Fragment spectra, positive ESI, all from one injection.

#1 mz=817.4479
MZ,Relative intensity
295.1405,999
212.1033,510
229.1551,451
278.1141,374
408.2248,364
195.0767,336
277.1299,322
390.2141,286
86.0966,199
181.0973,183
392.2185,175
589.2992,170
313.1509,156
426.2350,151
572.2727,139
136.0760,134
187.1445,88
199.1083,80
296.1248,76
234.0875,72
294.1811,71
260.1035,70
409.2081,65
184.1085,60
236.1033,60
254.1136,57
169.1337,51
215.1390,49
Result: Best ion formula, uncertain: C39H61N8O11+. (p = 0.65). Elutes at 2.4 min.
Peaks:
86.0966 = C5H12N+
136.0760 = C8H10NO+
169.1337 = C9H17N2O+
181.0973 = C9H13N2O2+
184.1085 = C8H14N3O2+
187.1445 = C9H19N2O2+
195.0767 = C9H11N2O3+
199.1083 = C9H15N2O3+
212.1033 = C9H14N3O3+
215.1390 = C10H19N2O3+
229.1551 = C11H21N2O3+
234.0875 = C11H12N3O3+
236.1033 = C11H14N3O3+
254.1136 = C11H16N3O4+
260.1035 = C13H14N3O3+
294.1811 = C15H24N3O3+
572.2727 = C28H38N5O8+

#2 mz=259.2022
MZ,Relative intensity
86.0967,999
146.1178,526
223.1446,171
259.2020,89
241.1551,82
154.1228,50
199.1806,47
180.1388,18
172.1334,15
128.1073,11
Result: [M+H]+ of C13H26N2O3; a weak lead is Leu-leu-ome, COC(=O)C(CC(C)C)NC(=O)C(N)CC(C)C or something close to it. Class: Carboxylic acids and derivatives. (p = 0.52). Elutes at 2.4 min.
Peaks:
86.0967 = C5H12N+ (loss of C8H15NO3)
146.1178 = C7H16NO2+ (loss of C6H11NO)
154.1228 = C9H16NO+ (loss of C4H11NO2)
199.1806 = C11H23N2O+ (loss of C2H4O2)
259.2020 = C13H27N2O3+ (precursor)
Chance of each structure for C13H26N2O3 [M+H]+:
Leu-leu-ome, COC(=O)C(CC(C)C)NC(=O)C(N)CC(C)C, p=0.52
something else, p=0.48

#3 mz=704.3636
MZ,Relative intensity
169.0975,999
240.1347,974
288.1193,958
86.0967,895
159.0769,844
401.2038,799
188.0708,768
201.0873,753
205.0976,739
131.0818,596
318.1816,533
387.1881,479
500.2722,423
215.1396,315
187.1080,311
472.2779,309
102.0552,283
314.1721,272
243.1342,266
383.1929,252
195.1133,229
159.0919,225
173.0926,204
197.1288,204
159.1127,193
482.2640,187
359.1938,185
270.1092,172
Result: Likely formula C33H49N7O10 ([M+H]+, ion C33H50N7O10+). (p = 0.79). Elutes at 2.4 min.
Peaks:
86.0967 = C5H12N+
102.0552 = C4H8NO2+
131.0818 = C5H11N2O2+
159.0769 = C6H11N2O3+
159.0919 = C10H11N2+
159.1127 = C7H15N2O2+
169.0975 = C8H13N2O2+
173.0926 = C7H13N2O3+
187.1080 = C8H15N2O3+
188.0708 = C11H10NO2+
195.1133 = C10H15N2O2+
197.1288 = C10H17N2O2+
201.0873 = C8H13N2O4+
205.0976 = C11H13N2O2+
215.1396 = C10H19N2O3+
240.1347 = C11H18N3O3+
243.1342 = C11H19N2O4+
288.1193 = C11H18N3O6+
318.1816 = C17H24N3O3+
359.1938 = C15H27N4O6+
387.1881 = C16H27N4O7+
401.2038 = C17H29N4O7+
472.2779 = C21H38N5O7+
500.2722 = C22H38N5O8+

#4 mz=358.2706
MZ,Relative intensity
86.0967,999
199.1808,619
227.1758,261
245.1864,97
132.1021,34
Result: Likely formula C18H35N3O4 ([M+H]+, ion C18H36N3O4+). (p = 0.99). Elutes at 2.4 min.
Peaks:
86.0967 = C5H12N+
199.1808 = C11H23N2O+ (loss of C7H13NO3)
227.1758 = C12H23N2O2+ (loss of C6H13NO2)
245.1864 = C12H25N2O3+ (loss of C6H11NO)
Chance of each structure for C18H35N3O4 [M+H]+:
Leu-leu-leu, CC(C)CC(N)C(=O)NC(CC(C)C)C(=O)NC(CC(C)C)C(=O)O, p=0.15
Ile-Ile-Ile, CCC(C)C(N)C(=O)NC(C(=O)NC(C(=O)O)C(C)CC)C(C)CC, p=0.04
something else, p=0.81

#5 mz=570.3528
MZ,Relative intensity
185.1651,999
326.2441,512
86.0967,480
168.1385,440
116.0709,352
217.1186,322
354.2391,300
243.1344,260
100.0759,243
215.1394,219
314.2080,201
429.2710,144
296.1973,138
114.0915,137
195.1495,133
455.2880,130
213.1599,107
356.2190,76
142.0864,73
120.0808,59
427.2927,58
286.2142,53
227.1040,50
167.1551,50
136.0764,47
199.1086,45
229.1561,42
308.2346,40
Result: Best ion formula, uncertain: C27H48N5O8+. This spectrum alone may not be enough to confirm it. (p = 0.70). Elutes at 2.4 min.
Peaks:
86.0967 = C5H12N+
100.0759 = C5H10NO+
114.0915 = C6H12NO+
116.0709 = C5H10NO2+
120.0808 = C8H10N+
136.0764 = C8H10NO+
142.0864 = C7H12NO2+
167.1551 = C10H19N2+
168.1385 = C10H18NO+
185.1651 = C10H21N2O+
195.1495 = C11H19N2O+
199.1086 = C9H15N2O3+
213.1599 = C11H21N2O2+
215.1394 = C10H19N2O3+
217.1186 = C9H17N2O4+
227.1040 = C10H15N2O4+
229.1561 = C11H21N2O3+
243.1344 = C11H19N2O4+
296.1973 = C15H26N3O3+
314.2080 = C15H28N3O4+
326.2441 = C17H32N3O3+
354.2391 = C18H32N3O4+
356.2190 = C17H30N3O5+
427.2927 = C21H39N4O5+ (loss of C6H9NO3)
429.2710 = C20H37N4O6+ (loss of C7H11NO2)
455.2880 = C22H39N4O6+ (loss of C5H9NO2)

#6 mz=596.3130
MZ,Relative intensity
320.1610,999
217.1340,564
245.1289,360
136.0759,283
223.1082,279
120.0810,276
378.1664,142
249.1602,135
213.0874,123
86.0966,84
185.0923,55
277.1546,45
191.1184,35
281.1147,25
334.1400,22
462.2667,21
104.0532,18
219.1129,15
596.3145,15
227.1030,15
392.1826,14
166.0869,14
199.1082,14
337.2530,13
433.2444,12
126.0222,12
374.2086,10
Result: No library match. Candidate ion formulas, none certain: C36H42N3O5+, score 0.11. Low-mass fragments fit 136.0759 C8H10NO+, 120.0810 C8H10N+, 86.0966 C5H12N+. Possible markers: 136.0759 (tyrosine immonium), 120.0810 (phenylalanine immonium). Elutes at 2.4 min.

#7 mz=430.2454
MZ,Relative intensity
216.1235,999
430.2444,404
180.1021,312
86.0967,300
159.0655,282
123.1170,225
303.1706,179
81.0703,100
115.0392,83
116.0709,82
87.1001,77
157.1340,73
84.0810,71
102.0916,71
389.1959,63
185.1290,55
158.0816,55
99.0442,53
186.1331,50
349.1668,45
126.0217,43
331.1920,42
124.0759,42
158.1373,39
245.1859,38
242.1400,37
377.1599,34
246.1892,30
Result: Best ion formula, uncertain: C21H36NO8+. (p = 0.58). Elutes at 2.4 min.
Peaks:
81.0703 = C6H9+
84.0810 = C5H10N+
86.0967 = C5H12N+
99.0442 = C5H7O2+
102.0916 = C5H12NO+
115.0392 = C5H7O3+
116.0709 = C5H10NO2+
123.1170 = C9H15+
124.0759 = C7H10NO+
158.0816 = C7H12NO3+
159.0655 = C7H11O4+
180.1021 = C10H14NO2+
216.1235 = C10H18NO4+
331.1920 = C20H27O4+ (loss of CH9NO4)
349.1668 = C19H25O6+ (loss of C2H11NO2)
430.2444 = C21H36NO8+ (precursor)
Chance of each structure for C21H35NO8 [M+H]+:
CC1(C)CC(OC(=O)CCCC(=O)O)CC(C)(C)N1CCOC(=O)CCCC(=O)O (in silico), p=0.14
something else, p=0.86

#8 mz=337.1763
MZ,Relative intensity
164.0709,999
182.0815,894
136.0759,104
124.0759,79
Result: Best ion formula, uncertain: C17H25N2O5+. Another ion of the same compound would help confirm this. (p = 0.83). Elutes at 2.5 min.
Peaks:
124.0759 = C7H10NO+
136.0759 = C8H10NO+
164.0709 = C9H10NO2+ (loss of C8H15NO3)
182.0815 = C9H12NO3+ (loss of C8H13NO2)

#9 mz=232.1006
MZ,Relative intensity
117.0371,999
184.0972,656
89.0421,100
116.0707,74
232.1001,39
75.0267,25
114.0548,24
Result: [M+H]+ of C10H17NO3S, probably 1-(4-methylsulfanylbutanoyl)pyrrolidine-2-carboxylic acid, CSCCCC(=O)N1CCCC1C(=O)O. Class: Carboxylic acids and derivatives. (p = 0.79). Elutes at 2.5 min.
Peaks:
89.0421 = C4H9S+ from *CCCSC
116.0707 = C5H10NO2+ from *N1CCCC1C(=O)O
117.0371 = C5H9OS+ from *C(=O)CCCSC
184.0972 = C9H14NO3+ (loss of CH4S)
232.1001 = C10H18NO3S+ (precursor)
Chance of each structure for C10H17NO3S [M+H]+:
1-(4-methylsulfanylbutanoyl)pyrrolidine-2-carboxylic acid, CSCCCC(=O)N1CCCC1C(=O)O, p=0.79
something else, p=0.21

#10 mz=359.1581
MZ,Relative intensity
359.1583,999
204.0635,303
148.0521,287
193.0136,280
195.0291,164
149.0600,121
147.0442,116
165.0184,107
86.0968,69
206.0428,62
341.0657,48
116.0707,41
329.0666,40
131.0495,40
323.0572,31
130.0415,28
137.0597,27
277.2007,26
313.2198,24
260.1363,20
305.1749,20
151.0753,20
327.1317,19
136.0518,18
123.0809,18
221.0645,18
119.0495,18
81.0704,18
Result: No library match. Candidate ion formulas, none certain: C12H28N2O8P+, score 0.32. Low-mass fragments fit 123.0809 C8H11O+, 116.0707 C5H10NO2+, 86.0968 C5H12N+, 81.0704 C6H9+. Possible markers: 86.0968 (leucine or isoleucine immonium). Elutes at 2.5 min.

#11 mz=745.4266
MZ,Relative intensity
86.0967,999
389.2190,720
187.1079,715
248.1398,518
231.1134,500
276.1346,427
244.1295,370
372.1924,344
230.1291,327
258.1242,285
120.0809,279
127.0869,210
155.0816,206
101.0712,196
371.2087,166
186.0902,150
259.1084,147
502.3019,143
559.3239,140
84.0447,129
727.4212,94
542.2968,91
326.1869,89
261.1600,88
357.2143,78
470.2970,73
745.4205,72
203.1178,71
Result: Best ion formula, uncertain: C36H57N8O9+. (p = 0.69). Elutes at 2.5 min.
Peaks:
84.0447 = C4H6NO+
86.0967 = C5H12N+
101.0712 = C4H9N2O+
120.0809 = C8H10N+
127.0869 = C6H11N2O+
155.0816 = C7H11N2O2+
186.0902 = C10H10N4+•
187.1079 = C8H15N2O3+
203.1178 = C12H15N2O+
230.1291 = C13H16N3O+
231.1134 = C13H15N2O2+
244.1295 = C10H18N3O4+
248.1398 = C13H18N3O2+
258.1242 = C14H16N3O2+
259.1084 = C14H15N2O3+
261.1600 = C15H21N2O2+
276.1346 = C14H18N3O3+
326.1869 = C19H24N3O2+
470.2970 = C22H40N5O6+
559.3239 = C28H43N6O6+ (loss of C8H14N2O3)
745.4205 = C36H57N8O9+ (precursor)

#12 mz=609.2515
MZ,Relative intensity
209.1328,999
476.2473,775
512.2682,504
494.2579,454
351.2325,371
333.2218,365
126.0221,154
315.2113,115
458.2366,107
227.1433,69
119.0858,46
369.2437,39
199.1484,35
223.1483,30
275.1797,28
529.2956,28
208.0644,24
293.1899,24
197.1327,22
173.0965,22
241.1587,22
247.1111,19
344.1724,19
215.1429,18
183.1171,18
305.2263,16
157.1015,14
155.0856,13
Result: Best ion formula, uncertain: C26H45N2O10S2+. Class: Steroids and steroid derivatives. (p = 0.76). Elutes at 2.5 min.
Peaks:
119.0858 = C9H11+
126.0221 = C2H8NO3S+
227.1433 = C16H19O+
512.2682 = C26H42NO7S+ (loss of H3NO3S)
Chance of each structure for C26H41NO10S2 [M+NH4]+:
CC(CCC(=O)NCCS(=O)(=O)O)C1CCC2C3C(=O)CC4CC(=O)CCC4(C)C3CC(OS(=O)(=O)O)C12C (in silico), p=0.11
CC(CCC(=O)NCCS(=O)(=O)O)C1CCC2C3C(OS(=O)(=O)O)CC4=CC(=O)CCC4(C)C3CC(O)C12C (in silico), p=0.04
something else, p=0.85

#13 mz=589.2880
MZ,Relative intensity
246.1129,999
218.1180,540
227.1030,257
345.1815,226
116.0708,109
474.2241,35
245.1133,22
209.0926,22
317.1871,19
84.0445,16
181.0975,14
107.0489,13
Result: Best ion formula, uncertain: C29H41N4O9+. (p = 0.69). Elutes at 2.5 min.
Peaks:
116.0708 = C5H10NO2+
218.1180 = C13H16NO2+
227.1030 = C10H15N2O4+
246.1129 = C14H16NO3+
345.1815 = C19H25N2O4+

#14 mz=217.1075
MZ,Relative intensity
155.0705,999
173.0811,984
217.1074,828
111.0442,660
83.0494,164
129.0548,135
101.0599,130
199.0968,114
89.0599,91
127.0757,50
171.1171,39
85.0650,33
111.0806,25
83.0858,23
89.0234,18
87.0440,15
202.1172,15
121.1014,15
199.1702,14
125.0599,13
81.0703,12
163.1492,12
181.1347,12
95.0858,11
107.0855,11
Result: Tentatively Lactone G (AA-DEG), O=C1CCCCC(=O)OCCOCCO1 (C10H16O5, [M+H]+). (p = 0.62). Elutes at 2.5 min.
Peaks:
83.0494 = C5H7O+ (loss of C5H10O4)
89.0599 = C4H9O2+ (loss of C6H8O3)
101.0599 = C5H9O2+ (loss of C5H8O3)
111.0442 = C6H7O2+ (loss of C4H10O3)
127.0757 = C7H11O2+ (loss of C3H6O3)
129.0548 = C6H9O3+ (loss of C4H8O2)
155.0705 = C8H11O3+ (loss of C2H6O2)
173.0811 = C8H13O4+ (loss of C2H4O)
199.0968 = C10H15O4+ (loss of H2O)
217.1074 = C10H17O5+ (precursor)
Chance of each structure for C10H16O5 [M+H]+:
Lactone G (AA-DEG), O=C1CCCCC(=O)OCCOCCO1, p=0.62
something else, p=0.38

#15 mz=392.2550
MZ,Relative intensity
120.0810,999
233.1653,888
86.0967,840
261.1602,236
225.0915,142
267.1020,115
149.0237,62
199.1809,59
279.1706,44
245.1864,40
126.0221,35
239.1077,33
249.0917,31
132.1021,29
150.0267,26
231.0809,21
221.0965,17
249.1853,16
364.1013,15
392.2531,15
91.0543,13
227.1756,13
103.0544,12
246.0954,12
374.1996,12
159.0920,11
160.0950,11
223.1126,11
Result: [M+H]+ of C21H33N3O4; a weak lead is Phe-Leu-Ile, CCC(C)C(NC(=O)C(CC(C)C)NC(=O)C(N)Cc1ccccc1)C(=O)O or something close to it. Class: Polypeptides. (p = 0.52). Elutes at 2.5 min.
Peaks:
86.0967 = C5H12N+
120.0810 = C8H10N+
149.0237 = C8H5O3+
199.1809 = C11H23N2O+ (loss of C10H11NO3)
233.1653 = C14H21N2O+ (loss of C7H13NO3)
245.1864 = C12H25N2O3+ (loss of C9H9NO)
261.1602 = C15H21N2O2+ (loss of C6H13NO2)
279.1706 = C15H23N2O3+ (loss of C6H11NO)
392.2531 = C21H34N3O4+ (precursor)

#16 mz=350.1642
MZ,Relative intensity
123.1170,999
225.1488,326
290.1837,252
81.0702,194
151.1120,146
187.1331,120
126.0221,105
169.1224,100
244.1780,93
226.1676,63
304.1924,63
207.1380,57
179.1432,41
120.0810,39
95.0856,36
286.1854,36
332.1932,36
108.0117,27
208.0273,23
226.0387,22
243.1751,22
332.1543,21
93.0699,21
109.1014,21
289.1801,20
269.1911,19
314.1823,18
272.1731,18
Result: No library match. Candidate ion formulas, none certain: C15H28NO6S+, score 0.29. Low-mass fragments fit 151.1120 C10H15O+, 123.1170 C9H15+, 81.0702 C6H9+. Elutes at 2.5 min.

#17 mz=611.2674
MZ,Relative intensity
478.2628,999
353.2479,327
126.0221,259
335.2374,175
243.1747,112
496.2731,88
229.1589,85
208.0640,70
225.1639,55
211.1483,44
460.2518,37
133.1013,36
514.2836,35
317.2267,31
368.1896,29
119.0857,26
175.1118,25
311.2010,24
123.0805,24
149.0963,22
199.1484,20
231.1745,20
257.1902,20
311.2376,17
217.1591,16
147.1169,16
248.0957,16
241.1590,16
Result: Likely formula C26H43NO10S2 ([M+NH4]+, ion C26H47N2O10S2+). Elutes at 2.5 min.

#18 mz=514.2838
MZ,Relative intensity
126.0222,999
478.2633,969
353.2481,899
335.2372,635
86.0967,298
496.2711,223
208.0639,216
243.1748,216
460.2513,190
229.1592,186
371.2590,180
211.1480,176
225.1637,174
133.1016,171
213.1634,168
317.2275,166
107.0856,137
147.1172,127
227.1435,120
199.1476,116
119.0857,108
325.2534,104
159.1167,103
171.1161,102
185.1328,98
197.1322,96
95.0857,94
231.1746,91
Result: Likely formula C26H43NO7S ([M+H]+, ion C26H44NO7S+). Class: Steroids and steroid derivatives. (p = 0.90). Elutes at 2.6 min.
Peaks:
86.0967 = C5H12N+
95.0857 = C7H11+
107.0856 = C8H11+
119.0857 = C9H11+
126.0222 = C2H8NO3S+
133.1016 = C10H13+
147.1172 = C11H15+
159.1167 = C12H15+
185.1328 = C14H17+
197.1322 = C15H17+
199.1476 = C15H19+
208.0639 = C7H14NO4S+
211.1480 = C16H19+
213.1634 = C16H21+
225.1637 = C17H21+
227.1435 = C16H19O+
229.1592 = C16H21O+
231.1746 = C16H23O+
243.1748 = C17H23O+
317.2275 = C24H29+ (loss of C2H15NO7S)
325.2534 = C23H33O+ (loss of C3H11NO6S)
335.2372 = C24H31O+ (loss of C2H13NO6S)
353.2481 = C24H33O2+ (loss of C2H11NO5S)
371.2590 = C24H35O3+ (loss of C2H9NO4S)
460.2513 = C26H38NO4S+ (loss of 3 H2O)
478.2633 = C26H40NO5S+ (loss of 2 H2O)
Chance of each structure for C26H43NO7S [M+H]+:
7-oxo-taurodeoxycholate, CC(CCC(=O)NCCS(=O)(=O)O)C1CCC2C3C(=O)CC4CC(O)CCC4(C)C3CC(O)C12C, p=0.07
CC(CCC(=O)NCCS(=O)(=O)O)C1CCC2C3C(=O)C(O)C4CC(O)CCC4(C)C3CCC12C (in silico), p=0.06
something else, p=0.87

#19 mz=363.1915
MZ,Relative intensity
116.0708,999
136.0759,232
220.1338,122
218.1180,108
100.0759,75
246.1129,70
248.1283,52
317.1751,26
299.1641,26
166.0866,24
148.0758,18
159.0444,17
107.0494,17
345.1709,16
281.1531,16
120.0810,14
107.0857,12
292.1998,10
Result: Best ion formula, uncertain: C19H27N2O5+. Class: Carboxylic acids and derivatives. (p = 0.69). Elutes at 2.6 min.
Peaks:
100.0759 = C5H10NO+
116.0708 = C5H10NO2+
136.0759 = C8H10NO+
218.1180 = C13H16NO2+ (loss of C6H11NO3)
220.1338 = C13H18NO2+ (loss of C6H9NO3)
246.1129 = C14H16NO3+ (loss of C5H11NO2)
248.1283 = C14H18NO3+ (loss of C5H9NO2)

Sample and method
Source: Mus musculus
Acquired on: Q Exactive
Material: feces
Study: IHCair BSH mouse fecal QE
Tags: mouse, fecal, hypoxia, bile salt hydrolase, bile
